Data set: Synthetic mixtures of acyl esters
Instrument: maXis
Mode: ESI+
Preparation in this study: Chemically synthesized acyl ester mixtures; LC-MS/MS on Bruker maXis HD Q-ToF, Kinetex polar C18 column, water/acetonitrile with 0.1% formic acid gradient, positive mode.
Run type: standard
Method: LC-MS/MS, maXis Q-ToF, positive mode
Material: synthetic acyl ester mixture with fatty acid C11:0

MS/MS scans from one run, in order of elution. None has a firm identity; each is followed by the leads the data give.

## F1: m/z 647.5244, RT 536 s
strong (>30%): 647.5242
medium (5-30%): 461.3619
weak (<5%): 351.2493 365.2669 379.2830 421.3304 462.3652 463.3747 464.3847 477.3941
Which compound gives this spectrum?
Tentative composition C38H72NaO6+.
Peak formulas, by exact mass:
351.2493: C19H36NaO4+
365.2669: C20H38NaO4+
461.3619: C27H50NaO4+
463.3747: C27H52NaO4+
477.3941: C30H53O4+
647.5242: precursor

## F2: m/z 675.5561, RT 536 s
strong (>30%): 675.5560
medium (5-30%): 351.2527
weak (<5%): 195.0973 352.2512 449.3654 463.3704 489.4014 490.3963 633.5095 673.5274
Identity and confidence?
Tentative composition C40H76NaO6+. This scan alone may not settle the call.

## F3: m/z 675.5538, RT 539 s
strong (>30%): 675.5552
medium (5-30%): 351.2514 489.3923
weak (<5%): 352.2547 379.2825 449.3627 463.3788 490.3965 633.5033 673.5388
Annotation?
Tentative composition C40H76NaO6+. (p = 0.64).
Peak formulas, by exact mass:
351.2514: C19H36NaO4+
379.2825: C21H40NaO4+
449.3627: C28H49O4+
463.3788: C29H51O4+
489.3923: C29H54NaO4+
675.5552: precursor

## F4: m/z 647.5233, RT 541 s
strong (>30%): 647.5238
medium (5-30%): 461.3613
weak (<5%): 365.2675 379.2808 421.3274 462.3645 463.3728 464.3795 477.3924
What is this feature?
Tentative composition C38H72NaO6+.
Peak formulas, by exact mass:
379.2808: C21H40NaO4+
421.3274: C24H46NaO4+
461.3613: C27H50NaO4+
647.5238: precursor

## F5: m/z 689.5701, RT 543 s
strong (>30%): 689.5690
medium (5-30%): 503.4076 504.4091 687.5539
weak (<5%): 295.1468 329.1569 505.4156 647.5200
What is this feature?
Ion C41H78NaO6+, likely [M+Na]+ of C41H78O6; structure open. Class: Glycerolipids. (p = 0.95).
Peak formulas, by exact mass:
503.4076: C30H56NaO4+
647.5200: C38H72NaO6+ (loss of C3H6)
689.5690: precursor

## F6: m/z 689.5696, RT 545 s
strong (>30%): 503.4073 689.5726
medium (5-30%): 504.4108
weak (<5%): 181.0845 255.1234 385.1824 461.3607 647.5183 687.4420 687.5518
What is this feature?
Ion C41H78NaO6+, likely [M+Na]+ of C41H78O6; structure open. Another ion of the same compound would help confirm this. (p = 0.71).
Peak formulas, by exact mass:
181.0845: C8H14NaO3+
255.1234: C13H19O5+
461.3607: C27H50NaO4+
503.4073: C30H56NaO4+
689.5726: precursor

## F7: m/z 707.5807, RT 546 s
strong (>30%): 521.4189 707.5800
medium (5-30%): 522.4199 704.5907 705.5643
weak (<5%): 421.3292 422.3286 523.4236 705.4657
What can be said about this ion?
Tentative composition C41H80NaO7+. Another ion of the same compound would help confirm this. (p = 0.71).
Peak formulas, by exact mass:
421.3292: C24H46NaO4+
521.4189: C30H58NaO5+
707.5800: precursor

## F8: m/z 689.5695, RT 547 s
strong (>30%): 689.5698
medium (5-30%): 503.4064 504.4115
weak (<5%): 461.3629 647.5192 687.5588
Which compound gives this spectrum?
Tentative composition C41H78NaO6+. Another ion of the same compound would help confirm this. (p = 0.76).
Peak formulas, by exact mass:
503.4064: C30H56NaO4+
689.5698: precursor

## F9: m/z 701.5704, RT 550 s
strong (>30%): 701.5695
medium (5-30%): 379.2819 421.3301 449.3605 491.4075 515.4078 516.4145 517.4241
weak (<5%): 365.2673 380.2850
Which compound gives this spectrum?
Tentative composition C42H78NaO6+.
Peak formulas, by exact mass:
379.2819: C21H40NaO4+
449.3605: C26H50NaO4+
491.4075: C29H56NaO4+
515.4078: C31H56NaO4+
701.5695: precursor

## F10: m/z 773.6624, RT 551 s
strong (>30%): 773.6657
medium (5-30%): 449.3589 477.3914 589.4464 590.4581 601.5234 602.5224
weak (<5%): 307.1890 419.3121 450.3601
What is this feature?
Tentative composition C47H90NaO6+. This scan alone may not settle the call. (p = 0.69).
Peak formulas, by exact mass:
307.1890: C16H28NaO4+
419.3121: C24H44NaO4+
449.3589: C26H50NaO4+
477.3914: C28H54NaO4+
589.4464: C34H62NaO6+
773.6657: precursor

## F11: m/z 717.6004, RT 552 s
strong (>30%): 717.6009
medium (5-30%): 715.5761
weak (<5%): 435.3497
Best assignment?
Tentative composition C43H82NaO6+. This scan alone may not settle the call.

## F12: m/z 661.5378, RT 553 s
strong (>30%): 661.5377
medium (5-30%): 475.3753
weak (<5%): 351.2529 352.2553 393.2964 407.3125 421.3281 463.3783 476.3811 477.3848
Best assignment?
Ion C39H74NaO6+, likely [M+Na]+ of C39H74O6; structure open. (p = 0.70).
Peak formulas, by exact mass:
351.2529: C21H35O4+
393.2964: C22H42NaO4+
407.3125: C23H44NaO4+
421.3281: C24H46NaO4+
463.3783: C29H51O4+
475.3753: C28H52NaO4+
661.5377: precursor
Candidates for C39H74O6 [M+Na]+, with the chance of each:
2,2-bis(undecanoyloxymethyl)butyl undecanoate, CCCCCCCCCCC(=O)OCC(CC)(COC(=O)CCCCCCCCCC)COC(=O)CCCCCCCCCC, p=0.07
not listed, p=0.93

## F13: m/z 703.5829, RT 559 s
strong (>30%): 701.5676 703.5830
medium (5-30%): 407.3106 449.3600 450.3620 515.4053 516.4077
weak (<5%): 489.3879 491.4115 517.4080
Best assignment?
Tentative composition C42H80NaO6+. This scan alone may not settle the call.

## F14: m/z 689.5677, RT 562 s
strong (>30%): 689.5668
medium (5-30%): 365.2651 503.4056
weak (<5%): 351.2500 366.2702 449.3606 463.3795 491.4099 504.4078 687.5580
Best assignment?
Tentative composition C41H78NaO6+.
Peak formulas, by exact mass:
351.2500: C19H36NaO4+
365.2651: C20H38NaO4+
449.3606: C26H50NaO4+
463.3795: C29H51O4+
491.4099: C31H55O4+
503.4056: C30H56NaO4+
689.5668: precursor

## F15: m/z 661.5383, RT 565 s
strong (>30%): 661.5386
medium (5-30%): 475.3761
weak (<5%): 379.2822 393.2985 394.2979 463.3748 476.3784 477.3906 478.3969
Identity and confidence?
Tentative composition C39H74NaO6+. (p = 0.70).
Peak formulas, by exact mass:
379.2822: C21H40NaO4+
463.3748: C27H52NaO4+
475.3761: C28H52NaO4+
477.3906: C28H54NaO4+
661.5386: precursor
Candidates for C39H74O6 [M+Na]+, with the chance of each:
2,2-bis(undecanoyloxymethyl)butyl undecanoate, CCCCCCCCCCC(=O)OCC(CC)(COC(=O)CCCCCCCCCC)COC(=O)CCCCCCCCCC, p=0.07
not listed, p=0.93

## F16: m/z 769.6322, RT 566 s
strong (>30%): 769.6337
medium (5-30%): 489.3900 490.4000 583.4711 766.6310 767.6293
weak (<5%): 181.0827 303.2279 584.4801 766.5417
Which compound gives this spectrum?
Ion C47H86NaO6+, likely [M+Na]+ of C47H86O6; structure open. Class: Glycerolipids. (p = 0.95).
Peak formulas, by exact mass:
181.0827: C8H14NaO3+
489.3900: C29H54NaO4+
583.4711: C36H64NaO4+

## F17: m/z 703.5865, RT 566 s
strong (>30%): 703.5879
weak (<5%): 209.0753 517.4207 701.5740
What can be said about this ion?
Tentative composition C42H80NaO6+. This scan alone may not settle the call.

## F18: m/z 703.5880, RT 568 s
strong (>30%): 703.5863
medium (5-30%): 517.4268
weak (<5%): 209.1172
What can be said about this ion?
Tentative composition C42H80NaO6+. This scan alone may not settle the call.

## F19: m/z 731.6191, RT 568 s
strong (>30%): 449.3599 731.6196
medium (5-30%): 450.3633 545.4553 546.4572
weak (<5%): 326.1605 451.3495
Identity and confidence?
Tentative composition C44H84NaO6+.
Peak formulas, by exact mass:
449.3599: C26H50NaO4+
545.4553: C33H62NaO4+
731.6196: precursor

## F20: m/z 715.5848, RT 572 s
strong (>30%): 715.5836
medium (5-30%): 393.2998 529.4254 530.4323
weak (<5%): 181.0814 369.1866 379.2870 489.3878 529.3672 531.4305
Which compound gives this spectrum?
Tentative composition C43H80NaO6+. This scan alone may not settle the call.

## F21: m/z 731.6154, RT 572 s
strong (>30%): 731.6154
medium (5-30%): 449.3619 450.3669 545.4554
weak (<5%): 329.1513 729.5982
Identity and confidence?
Tentative composition C44H84NaO6+.
Peak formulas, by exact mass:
545.4554: C33H62NaO4+
731.6154: precursor

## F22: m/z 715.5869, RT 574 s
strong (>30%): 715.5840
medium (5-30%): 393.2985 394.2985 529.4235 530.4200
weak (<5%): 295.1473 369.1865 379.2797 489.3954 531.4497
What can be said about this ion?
Tentative composition C43H80NaO6+.
Peak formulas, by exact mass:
489.3954: C31H53O4+
529.4235: C32H58NaO4+
715.5840: precursor

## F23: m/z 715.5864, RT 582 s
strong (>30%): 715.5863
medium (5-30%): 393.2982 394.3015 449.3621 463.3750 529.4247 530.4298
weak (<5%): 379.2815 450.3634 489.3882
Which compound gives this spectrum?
Tentative composition C43H80NaO6+.
Peak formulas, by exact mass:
379.2815: C21H40NaO4+
393.2982: C22H42NaO4+
463.3750: C27H52NaO4+
529.4247: C32H58NaO4+
715.5863: precursor

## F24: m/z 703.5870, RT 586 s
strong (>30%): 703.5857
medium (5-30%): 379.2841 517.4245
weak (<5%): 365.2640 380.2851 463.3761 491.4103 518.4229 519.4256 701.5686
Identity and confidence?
Ion C42H80NaO6+, likely [M+Na]+ of C42H80O6; structure open. This scan alone may not settle the call. (p = 0.73).
Peak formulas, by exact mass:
379.2841: C23H39O4+
463.3761: C27H52NaO4+
491.4103: C31H55O4+
517.4245: C31H58NaO4+
703.5857: precursor
Candidates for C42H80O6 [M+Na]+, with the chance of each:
2,2-bis(dodecanoyloxymethyl)butyl dodecanoate, CCCCCCCCCCCC(=O)OCC(CC)(COC(=O)CCCCCCCCCCC)COC(=O)CCCCCCCCCCC, p=0.14
not listed, p=0.86

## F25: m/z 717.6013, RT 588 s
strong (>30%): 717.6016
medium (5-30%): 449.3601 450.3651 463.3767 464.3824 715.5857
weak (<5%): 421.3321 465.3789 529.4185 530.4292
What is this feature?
Ion C43H82NaO6+, likely [M+Na]+ of C43H82O6; structure open. Class: Glycerolipids. This scan alone may not settle the call. (p = 0.83).
Peak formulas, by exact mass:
421.3321: C26H45O4+
449.3601: C26H50NaO4+
717.6016: precursor

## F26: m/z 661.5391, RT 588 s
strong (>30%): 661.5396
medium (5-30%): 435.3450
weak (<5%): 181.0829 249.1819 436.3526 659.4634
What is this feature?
Tentative composition C39H74NaO6+. (p = 0.55).
Peak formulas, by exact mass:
181.0829: C8H14NaO3+
249.1819: C14H26NaO2+
435.3450: C25H48NaO4+
661.5396: precursor

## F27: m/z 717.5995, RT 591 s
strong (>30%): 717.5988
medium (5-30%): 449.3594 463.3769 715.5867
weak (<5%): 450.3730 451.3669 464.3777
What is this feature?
Tentative composition C43H82NaO6+. This scan alone may not settle the call. (p = 0.54).
Peak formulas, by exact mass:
449.3594: C26H50NaO4+
717.5988: precursor

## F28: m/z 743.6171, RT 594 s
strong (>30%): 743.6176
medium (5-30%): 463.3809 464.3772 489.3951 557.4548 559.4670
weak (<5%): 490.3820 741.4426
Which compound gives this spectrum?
Tentative composition C47H83O6+. This scan alone may not settle the call.

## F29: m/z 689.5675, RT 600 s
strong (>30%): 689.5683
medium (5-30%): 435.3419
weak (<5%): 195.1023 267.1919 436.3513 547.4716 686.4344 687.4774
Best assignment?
Formula candidates: C38H77N2O8+, score 0.47.

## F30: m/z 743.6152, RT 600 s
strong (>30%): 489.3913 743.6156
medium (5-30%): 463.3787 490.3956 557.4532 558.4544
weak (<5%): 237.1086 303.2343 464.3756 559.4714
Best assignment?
Tentative composition C45H84NaO6+.
Peak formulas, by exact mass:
463.3787: C29H51O4+
489.3913: C29H54NaO4+
557.4532: C34H62NaO4+
743.6156: precursor

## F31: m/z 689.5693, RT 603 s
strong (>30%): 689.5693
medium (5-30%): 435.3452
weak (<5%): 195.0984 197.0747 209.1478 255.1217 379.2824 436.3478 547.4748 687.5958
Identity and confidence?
Tentative composition C41H78NaO6+.
Peak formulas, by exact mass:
195.0984: C9H16NaO3+
379.2824: C21H40NaO4+
435.3452: C25H48NaO4+
689.5693: precursor

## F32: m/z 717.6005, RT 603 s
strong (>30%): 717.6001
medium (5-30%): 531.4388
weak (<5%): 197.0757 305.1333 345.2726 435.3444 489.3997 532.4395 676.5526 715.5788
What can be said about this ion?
Ion C43H82NaO6+, likely [M+Na]+ of C43H82O6; structure open. Class: Glycerolipids. This scan alone may not settle the call. (p = 0.90).
Peak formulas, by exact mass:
435.3444: C25H48NaO4+
531.4388: C32H60NaO4+
717.6001: precursor

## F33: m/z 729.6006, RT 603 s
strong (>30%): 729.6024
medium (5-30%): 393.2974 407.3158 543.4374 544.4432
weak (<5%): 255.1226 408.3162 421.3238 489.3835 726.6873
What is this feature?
Ion C44H82NaO6+, likely [M+Na]+ of C44H82O6; structure open. This scan alone may not settle the call. (p = 0.79).
Peak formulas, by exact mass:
255.1226: C13H19O5+
393.2974: C22H42NaO4+
407.3158: C25H43O4+
543.4374: C33H60NaO4+
729.6024: precursor

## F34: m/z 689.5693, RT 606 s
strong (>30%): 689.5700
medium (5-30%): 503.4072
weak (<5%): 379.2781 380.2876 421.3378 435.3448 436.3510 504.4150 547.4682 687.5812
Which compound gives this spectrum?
Ion C41H78NaO6+, likely [M+Na]+ of C41H78O6; structure open. This scan alone may not settle the call. (p = 0.72).
Peak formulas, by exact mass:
435.3448: C25H48NaO4+
503.4072: C30H56NaO4+
547.4682: C33H64NaO4+
689.5700: precursor
